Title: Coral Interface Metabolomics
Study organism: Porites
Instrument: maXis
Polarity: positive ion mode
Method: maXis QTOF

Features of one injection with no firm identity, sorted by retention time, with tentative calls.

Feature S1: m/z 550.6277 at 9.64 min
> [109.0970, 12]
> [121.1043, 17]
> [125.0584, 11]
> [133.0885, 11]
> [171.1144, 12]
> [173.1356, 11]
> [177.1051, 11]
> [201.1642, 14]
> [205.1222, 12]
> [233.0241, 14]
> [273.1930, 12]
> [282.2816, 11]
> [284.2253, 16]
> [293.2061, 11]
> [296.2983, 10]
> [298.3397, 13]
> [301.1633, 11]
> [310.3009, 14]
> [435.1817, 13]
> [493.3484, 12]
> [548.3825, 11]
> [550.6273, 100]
Ion formula probably C38H80N+. Much of the strong signal is not assigned to this ion.

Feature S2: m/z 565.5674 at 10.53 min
> [81.0689, 7] [C6H9+]
> [98.0744, 10]
> [119.0851, 7] [C9H11+]
> [147.0374, 8]
> [164.9201, 14]
> [170.0836, 7]
> [184.8870, 7]
> [216.8966, 6]
> [233.0726, 6]
> [240.7522, 6]
> [281.2943, 14] [C18H37N2+]
> [282.2794, 100] [C18H36NO+]
> [283.2796, 28]
> [299.2723, 8] [C22H35+]
> [299.3054, 14] [C18H39N2O+]
> [309.3275, 28] [C20H41N2+]
> [310.3104, 87] [C20H40NO+]
> [311.3147, 24]
> [327.3346, 20]
> [328.3407, 20]
> [387.2175, 7]
> [484.0148, 8]
Ion formula probably C36H73N2O2+. Confidence 0.58.
Structure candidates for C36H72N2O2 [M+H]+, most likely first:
- N-[2-(hexadecanoylamino)ethyl]octadecanamide, CCCCCCCCCCCCCCCCCC(=O)NCCNC(=O)CCCCCCCCCCCCCCC, p=0.20
- N-[4-(hexadecanoylamino)butyl]hexadecanamide, CCCCCCCCCCCCCCCC(=O)NCCCCNC(=O)CCCCCCCCCCCCCCC, p=0.10
- none of these, p=0.70

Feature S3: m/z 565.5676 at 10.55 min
> [111.0744, 6]
> [119.1610, 6]
> [135.0474, 7]
> [164.9182, 10]
> [190.0174, 7]
> [208.9897, 6]
> [225.1120, 8]
> [274.9326, 7]
> [281.2928, 15]
> [282.2807, 79]
> [283.2849, 26]
> [293.2135, 6]
> [299.3053, 30] [C18H39N2O+]
> [299.3363, 8]
> [300.3097, 14]
> [307.2448, 6]
> [309.3272, 15] [C20H41N2+]
> [310.3101, 100] [C20H40NO+]
> [311.3124, 20]
> [312.3145, 10]
> [327.3381, 19] [C20H43N2O+]
> [442.0305, 6]
Ion formula probably C36H73N2O2+. Confidence 0.58.
Structure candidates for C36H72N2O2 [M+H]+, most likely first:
- N-[2-(hexadecanoylamino)ethyl]octadecanamide, CCCCCCCCCCCCCCCCCC(=O)NCCNC(=O)CCCCCCCCCCCCCCC, p=0.20
- N-[4-(hexadecanoylamino)butyl]hexadecanamide, CCCCCCCCCCCCCCCC(=O)NCCCCNC(=O)CCCCCCCCCCCCCCC, p=0.05
- none of these, p=0.75

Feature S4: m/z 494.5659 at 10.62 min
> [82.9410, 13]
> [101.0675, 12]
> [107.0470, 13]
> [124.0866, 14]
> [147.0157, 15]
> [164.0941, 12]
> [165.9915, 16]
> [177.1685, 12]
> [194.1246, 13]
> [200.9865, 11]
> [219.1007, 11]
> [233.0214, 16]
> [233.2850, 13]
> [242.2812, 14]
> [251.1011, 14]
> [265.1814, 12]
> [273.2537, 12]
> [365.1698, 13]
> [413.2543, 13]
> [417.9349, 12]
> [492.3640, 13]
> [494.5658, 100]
Ion formula probably C34H72N+. Much of the strong signal is not assigned to this ion.

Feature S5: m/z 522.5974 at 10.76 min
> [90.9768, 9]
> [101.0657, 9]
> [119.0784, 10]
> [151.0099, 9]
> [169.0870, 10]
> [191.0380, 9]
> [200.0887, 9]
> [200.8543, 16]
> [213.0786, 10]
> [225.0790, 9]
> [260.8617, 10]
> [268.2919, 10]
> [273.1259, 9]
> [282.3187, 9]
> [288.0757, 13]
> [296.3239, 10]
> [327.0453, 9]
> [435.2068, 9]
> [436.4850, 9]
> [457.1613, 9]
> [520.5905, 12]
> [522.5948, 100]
Ion formula probably C36H76N+. A better scan would help confirm this.

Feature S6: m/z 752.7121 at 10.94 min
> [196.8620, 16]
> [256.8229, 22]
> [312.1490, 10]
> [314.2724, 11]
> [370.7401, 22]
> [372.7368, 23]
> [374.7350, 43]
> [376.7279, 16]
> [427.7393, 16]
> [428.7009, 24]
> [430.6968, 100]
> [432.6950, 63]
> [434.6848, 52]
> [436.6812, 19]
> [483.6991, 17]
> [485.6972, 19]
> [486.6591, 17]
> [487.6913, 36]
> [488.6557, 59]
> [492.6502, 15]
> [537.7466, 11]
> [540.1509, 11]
Ion formula probably C47H94NO5+. Much of the strong signal is not assigned to this ion.

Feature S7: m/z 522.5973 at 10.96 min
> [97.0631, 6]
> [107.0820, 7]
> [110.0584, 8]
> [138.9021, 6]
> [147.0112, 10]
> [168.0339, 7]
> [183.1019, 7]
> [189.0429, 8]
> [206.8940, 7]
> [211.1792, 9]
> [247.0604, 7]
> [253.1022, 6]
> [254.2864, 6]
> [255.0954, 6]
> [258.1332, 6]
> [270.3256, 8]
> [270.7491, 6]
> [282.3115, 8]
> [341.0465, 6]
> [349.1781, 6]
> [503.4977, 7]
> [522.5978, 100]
Ion formula probably C36H76N+. A better scan would help confirm this.

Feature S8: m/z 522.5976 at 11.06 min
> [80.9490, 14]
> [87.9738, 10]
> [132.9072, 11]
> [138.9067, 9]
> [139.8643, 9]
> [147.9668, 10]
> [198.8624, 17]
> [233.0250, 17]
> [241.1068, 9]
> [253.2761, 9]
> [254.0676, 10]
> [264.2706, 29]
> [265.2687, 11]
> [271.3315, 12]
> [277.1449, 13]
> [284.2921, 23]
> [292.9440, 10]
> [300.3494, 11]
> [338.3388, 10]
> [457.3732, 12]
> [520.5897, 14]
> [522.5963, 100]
Ion formula probably C36H76N+. Much of the strong signal is not assigned to this ion.

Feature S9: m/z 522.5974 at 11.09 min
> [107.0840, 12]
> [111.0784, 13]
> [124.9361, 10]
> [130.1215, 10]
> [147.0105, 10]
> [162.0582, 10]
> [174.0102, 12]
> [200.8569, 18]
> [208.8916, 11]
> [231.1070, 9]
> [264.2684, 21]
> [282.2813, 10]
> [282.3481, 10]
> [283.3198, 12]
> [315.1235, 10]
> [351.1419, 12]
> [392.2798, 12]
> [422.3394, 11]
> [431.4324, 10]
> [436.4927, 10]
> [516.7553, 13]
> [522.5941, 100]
Ion formula probably C36H76N+. Much of the strong signal is not assigned to this ion.

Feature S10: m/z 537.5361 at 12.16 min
> [90.9750, 9]
> [96.9169, 14]
> [103.0377, 9]
> [133.0863, 10]
> [138.9083, 14]
> [147.0135, 9]
> [147.0641, 9]
> [181.0047, 10]
> [205.1054, 10]
> [223.0558, 9]
> [235.1289, 10]
> [242.8513, 9]
> [254.2868, 11]
> [263.1690, 10]
> [281.2943, 34] [C18H37N2+]
> [282.2791, 100] [C18H36NO+]
> [283.2817, 23]
> [299.3050, 29] [C18H39N2O+]
> [300.3094, 18]
> [416.3157, 9]
> [453.3232, 9]
> [481.2583, 11]
Ion formula probably C34H69N2O2+. Confidence 0.59.
Structure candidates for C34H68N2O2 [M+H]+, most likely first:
- N-[2-(hexadecanoylamino)ethyl]hexadecanamide, CCCCCCCCCCCCCCCC(=O)NCCNC(=O)CCCCCCCCCCCCCCC, p=0.29
- none of these, p=0.71
